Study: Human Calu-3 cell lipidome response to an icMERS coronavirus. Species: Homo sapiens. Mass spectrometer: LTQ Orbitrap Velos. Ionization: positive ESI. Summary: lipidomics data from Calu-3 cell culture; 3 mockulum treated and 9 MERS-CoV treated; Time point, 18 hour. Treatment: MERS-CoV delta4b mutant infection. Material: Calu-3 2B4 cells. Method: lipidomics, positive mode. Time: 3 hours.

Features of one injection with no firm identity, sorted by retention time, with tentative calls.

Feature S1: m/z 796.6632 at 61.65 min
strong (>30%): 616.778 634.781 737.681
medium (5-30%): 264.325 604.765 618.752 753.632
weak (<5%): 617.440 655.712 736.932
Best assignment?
The ion is C47H90NO8+. A better scan would help confirm this. Much of the strong signal is not assigned to this ion.

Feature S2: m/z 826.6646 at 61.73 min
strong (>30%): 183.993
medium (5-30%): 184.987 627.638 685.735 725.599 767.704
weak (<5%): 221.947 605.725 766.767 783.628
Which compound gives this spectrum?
Best ion formula, uncertain: C48H93NO7P+. A better scan would help confirm this.
Fragment ions: 183.993 C7H5O4P+•; 725.599 C47H82O3P+

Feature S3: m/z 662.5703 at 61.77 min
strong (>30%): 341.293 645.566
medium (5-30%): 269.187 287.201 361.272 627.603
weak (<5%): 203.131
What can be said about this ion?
Best ion formula, uncertain: C41H76NO5+. A better scan would help confirm this.

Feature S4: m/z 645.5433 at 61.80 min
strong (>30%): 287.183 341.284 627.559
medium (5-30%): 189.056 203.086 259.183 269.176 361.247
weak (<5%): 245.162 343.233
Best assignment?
The ion is C41H73O5+. A better scan would help confirm this.

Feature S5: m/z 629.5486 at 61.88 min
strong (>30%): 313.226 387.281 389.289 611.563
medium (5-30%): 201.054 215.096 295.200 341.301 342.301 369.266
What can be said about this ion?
The ion is C41H73O4+. A better scan would help confirm this. Much of the strong signal is not assigned to this ion.

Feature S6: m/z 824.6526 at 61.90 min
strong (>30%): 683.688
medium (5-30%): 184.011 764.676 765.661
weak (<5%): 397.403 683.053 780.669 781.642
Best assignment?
Best ion formula, uncertain: C48H91NO7P+. A better scan would help confirm this.

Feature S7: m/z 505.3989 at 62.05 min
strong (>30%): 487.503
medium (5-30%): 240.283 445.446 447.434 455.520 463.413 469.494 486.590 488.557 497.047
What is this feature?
Best ion formula, uncertain: C30H53N2O4+. A better scan would help confirm this.

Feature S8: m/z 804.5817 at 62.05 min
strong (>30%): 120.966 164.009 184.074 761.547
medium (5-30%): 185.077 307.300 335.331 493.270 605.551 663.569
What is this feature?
Best ion formula, uncertain: C45H84NNaO7P+.
Fragment ions: 164.009 C2H8NNaO4P+; 307.300 C21H39O+; 335.331 C23H43O+; 493.270 C25H43NaO6P+; 605.551 C39H73O4+; 663.569 C43H76NaO3+; 761.547 C43H79NaO7P+ loss of C2H5N

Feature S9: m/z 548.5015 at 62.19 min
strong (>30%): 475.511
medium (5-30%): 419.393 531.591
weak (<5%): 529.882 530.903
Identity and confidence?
Reads as inorganic or metal-containing ion.

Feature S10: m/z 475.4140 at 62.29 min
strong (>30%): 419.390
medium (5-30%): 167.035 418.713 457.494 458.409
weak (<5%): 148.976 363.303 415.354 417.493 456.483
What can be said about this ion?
Best ion formula, uncertain: C31H55O3+. A better scan would help confirm this.
Fragment ions: 419.390 C28H51O2+ loss of C3H4O
Candidates for C31H54O3 [M+H]+, with the chance of each: CC(=O)OCCC(CCC(C)C1CCC2C3CCC4CCCCC4(CO)C3CCC12C)C(C)C 4%; CCC(CCC(C)C1CCC2C3CCC4CC(OC(=O)CO)CCC4(C)C3CCC12C)C(C)C 4%; CC=C1CC(OC(=O)OCC)CCC1(C)C1CCC2(C)C(C(C)CCCC(C)C)CCC2C1C 3%; none of these 89%

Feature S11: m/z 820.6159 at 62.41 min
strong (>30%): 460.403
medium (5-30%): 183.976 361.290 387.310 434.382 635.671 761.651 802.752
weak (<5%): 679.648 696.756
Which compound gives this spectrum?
Best ion formula, uncertain: C48H87NO7P+. A better scan would help confirm this.
Fragment ions: 361.290 C27H37+

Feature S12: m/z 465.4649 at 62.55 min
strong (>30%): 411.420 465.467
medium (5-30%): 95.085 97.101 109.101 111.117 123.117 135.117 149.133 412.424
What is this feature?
Best ion formula, uncertain: C31H61O2+. This ion alone may not settle the call.
Fragment ions: 95.085 C7H11+; 97.101 C7H13+; 109.101 C8H13+; 111.117 C8H15+; 123.117 C9H15+; 135.117 C10H15+; 149.133 C11H17+; 411.420 C27H55O2+ loss of C4H6; 465.467 C31H61O2+ precursor

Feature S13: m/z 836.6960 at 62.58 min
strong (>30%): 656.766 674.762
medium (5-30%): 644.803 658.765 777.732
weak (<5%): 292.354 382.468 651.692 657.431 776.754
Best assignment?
The ion is C50H94NO8+. A better scan would help confirm this. Much of the strong signal is not assigned to this ion.

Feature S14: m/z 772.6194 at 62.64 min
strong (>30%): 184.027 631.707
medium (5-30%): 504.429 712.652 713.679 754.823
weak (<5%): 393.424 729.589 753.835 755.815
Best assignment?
Best ion formula, uncertain: C44H87NO7P+. A better scan would help confirm this.

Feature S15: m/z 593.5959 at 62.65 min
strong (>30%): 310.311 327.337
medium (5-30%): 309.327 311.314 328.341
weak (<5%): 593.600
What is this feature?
Likely CCCCCCCCCCCCCCCCCC(=O)NCCNC(=O)CCCCCCCCCCCCCCCCC or a close isomer (C38H76N2O2, [M+H]+).
Fragment ions: 309.327 C20H41N2+; 310.311 C20H40NO+; 327.337 C20H43N2O+; 593.600 C38H77N2O2+ precursor
Candidates for C38H76N2O2 [M+H]+, with the chance of each: CCCCCCCCCCCCCCCCCC(=O)NCCNC(=O)CCCCCCCCCCCCCCCCC 75%; none of these 25%

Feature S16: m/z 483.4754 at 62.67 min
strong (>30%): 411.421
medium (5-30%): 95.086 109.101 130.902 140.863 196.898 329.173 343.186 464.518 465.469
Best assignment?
Best ion formula, uncertain: C31H63O3+.

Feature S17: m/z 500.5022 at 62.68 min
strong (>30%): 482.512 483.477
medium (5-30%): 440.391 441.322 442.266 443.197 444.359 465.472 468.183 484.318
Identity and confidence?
Best ion formula, uncertain: C31H66NO3+.

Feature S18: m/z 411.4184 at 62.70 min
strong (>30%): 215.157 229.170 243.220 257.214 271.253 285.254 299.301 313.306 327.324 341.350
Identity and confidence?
Best ion formula, uncertain: C27H55O2+. A better scan would help confirm this. Much of the strong signal is not assigned to this ion.

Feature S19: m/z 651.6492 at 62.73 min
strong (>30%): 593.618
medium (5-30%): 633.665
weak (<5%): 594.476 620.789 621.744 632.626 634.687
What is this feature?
Reads as inorganic or metal-containing ion.

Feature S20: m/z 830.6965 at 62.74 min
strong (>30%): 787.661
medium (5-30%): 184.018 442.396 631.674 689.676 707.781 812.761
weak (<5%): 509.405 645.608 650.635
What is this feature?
The ion is C48H97NO7P+. A better scan would help confirm this.
Fragment ions: 631.674 C44H87O+; 787.661 C46H92O7P+ loss of C2H5N

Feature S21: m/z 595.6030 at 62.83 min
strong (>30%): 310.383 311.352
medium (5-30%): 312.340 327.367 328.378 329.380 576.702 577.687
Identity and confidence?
Best ion formula, uncertain: C38H77N2O2+. What was isolated is the M+2 isotope of that ion.

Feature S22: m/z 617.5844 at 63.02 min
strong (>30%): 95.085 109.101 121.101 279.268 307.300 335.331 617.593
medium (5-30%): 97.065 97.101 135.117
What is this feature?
Best ion formula, uncertain: C41H77O3+. A better scan would help confirm this.
Fragment ions: 95.085 C7H11+; 97.065 C6H9O+; 97.101 C7H13+; 109.101 C8H13+; 121.101 C9H13+; 135.117 C10H15+; 279.268 C19H35O+; 307.300 C21H39O+; 335.331 C23H43O+; 617.593 C41H77O3+ precursor

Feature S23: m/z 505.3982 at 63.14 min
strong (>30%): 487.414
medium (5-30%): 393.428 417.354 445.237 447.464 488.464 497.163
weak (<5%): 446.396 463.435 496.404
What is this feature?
Best ion formula, uncertain: C30H53N2O4+. A better scan would help confirm this.

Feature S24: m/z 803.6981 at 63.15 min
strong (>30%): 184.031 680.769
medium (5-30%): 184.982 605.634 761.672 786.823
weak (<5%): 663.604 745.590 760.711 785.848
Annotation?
The ion is C46H96N2O6P+. A better scan would help confirm this.

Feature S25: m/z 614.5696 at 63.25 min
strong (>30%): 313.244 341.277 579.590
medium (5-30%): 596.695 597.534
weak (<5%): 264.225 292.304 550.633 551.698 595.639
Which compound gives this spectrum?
Best ion formula, uncertain: C37H76NO5+. A better scan would help confirm this. Much of the strong signal is not assigned to this ion.

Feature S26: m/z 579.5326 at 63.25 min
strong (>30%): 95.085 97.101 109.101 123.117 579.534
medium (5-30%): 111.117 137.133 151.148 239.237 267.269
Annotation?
Best ion formula, uncertain: C37H71O4+.
Fragment ions: 95.085 C7H11+; 97.101 C7H13+; 109.101 C8H13+; 111.117 C8H15+; 123.117 C9H15+; 137.133 C10H17+; 151.148 C11H19+; 239.237 C16H31O+; 267.269 C18H35O+; 579.534 C37H71O4+ precursor

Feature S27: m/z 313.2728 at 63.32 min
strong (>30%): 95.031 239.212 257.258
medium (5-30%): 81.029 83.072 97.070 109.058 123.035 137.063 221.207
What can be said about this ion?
Best ion formula, uncertain: C19H37O3+. A better scan would help confirm this. Much of the strong signal is not assigned to this ion.

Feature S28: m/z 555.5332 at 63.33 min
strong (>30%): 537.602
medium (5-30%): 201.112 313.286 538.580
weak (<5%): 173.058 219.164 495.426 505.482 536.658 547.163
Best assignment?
Best ion formula, uncertain: C35H71O4+. A better scan would help confirm this. Much of the strong signal is not assigned to this ion.

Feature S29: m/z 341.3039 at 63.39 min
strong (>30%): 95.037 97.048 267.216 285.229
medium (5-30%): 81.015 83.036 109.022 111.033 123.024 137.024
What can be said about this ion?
The ion is C21H41O3+. A better scan would help confirm this. Much of the strong signal is not assigned to this ion.

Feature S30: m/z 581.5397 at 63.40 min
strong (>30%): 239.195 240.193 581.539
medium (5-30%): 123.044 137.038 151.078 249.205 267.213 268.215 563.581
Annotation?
Best ion formula, uncertain: C37H71O4+. What was isolated is the M+2 isotope of that ion.

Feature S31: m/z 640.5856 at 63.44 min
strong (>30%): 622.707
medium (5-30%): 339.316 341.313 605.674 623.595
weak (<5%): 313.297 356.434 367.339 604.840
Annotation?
Best ion formula, uncertain: C39H78NO5+. A better scan would help confirm this. Much of the strong signal is not assigned to this ion.

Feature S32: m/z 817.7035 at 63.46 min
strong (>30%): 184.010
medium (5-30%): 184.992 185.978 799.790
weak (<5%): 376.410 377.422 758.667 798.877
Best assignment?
Best ion formula, uncertain: C47H96N2O6P+. What was isolated is the M+2 isotope of that ion.

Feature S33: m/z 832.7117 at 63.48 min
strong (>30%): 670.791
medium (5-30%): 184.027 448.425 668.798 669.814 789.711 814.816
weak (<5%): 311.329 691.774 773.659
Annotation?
Best ion formula, uncertain: C48H96NO9+. What was isolated is the M+2 isotope of that ion.

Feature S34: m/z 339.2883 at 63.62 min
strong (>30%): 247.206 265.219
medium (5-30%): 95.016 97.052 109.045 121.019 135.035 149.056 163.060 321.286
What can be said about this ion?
Best ion formula, uncertain: C21H39O3+. A better scan would help confirm this. Much of the strong signal is not assigned to this ion.
